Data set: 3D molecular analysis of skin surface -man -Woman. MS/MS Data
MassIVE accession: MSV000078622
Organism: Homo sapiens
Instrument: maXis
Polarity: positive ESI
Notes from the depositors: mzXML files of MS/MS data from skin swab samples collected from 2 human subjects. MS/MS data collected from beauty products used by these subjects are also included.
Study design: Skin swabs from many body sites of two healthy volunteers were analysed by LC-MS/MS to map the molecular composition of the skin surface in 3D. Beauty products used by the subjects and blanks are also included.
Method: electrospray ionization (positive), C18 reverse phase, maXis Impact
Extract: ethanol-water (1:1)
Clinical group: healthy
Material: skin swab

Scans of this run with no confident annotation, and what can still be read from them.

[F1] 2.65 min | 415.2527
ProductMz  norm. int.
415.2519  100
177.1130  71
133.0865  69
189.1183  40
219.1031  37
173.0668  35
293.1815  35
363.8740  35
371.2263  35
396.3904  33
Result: Ion formula probably C18H39O10+. This scan alone may not settle the call. Some main peaks are unassigned, so the spectrum may be mixed.

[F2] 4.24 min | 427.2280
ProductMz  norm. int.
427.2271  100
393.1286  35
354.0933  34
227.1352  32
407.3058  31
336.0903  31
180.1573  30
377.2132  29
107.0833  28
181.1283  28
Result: Ion formula probably C20H36NaO8+. Another ion of the same compound would help confirm this. Some main peaks are unassigned, so the spectrum may be mixed.

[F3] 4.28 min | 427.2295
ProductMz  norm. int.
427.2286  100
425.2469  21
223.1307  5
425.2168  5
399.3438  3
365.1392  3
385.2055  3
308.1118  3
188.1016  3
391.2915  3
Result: Ion formula C20H36NaO8+; adduct and structure open. Another ion of the same compound would help confirm this.

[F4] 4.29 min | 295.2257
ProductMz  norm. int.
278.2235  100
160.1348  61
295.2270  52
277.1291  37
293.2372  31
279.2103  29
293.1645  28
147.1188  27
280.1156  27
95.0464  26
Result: Ion formula probably C18H31O3+. Some main peaks are unassigned, so the spectrum may be mixed.

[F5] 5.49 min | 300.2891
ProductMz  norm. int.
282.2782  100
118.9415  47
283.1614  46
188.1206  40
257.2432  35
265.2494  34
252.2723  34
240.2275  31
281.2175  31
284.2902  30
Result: Ion formula probably C18H38NO2+. Some main peaks are unassigned, so the spectrum may be mixed.

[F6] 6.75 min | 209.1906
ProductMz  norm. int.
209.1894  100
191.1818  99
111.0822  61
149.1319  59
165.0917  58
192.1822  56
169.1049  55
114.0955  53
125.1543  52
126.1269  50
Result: Ion formula C14H25O+; adduct and structure open. This scan alone may not settle the call. Some main peaks are unassigned, so the spectrum may be mixed.
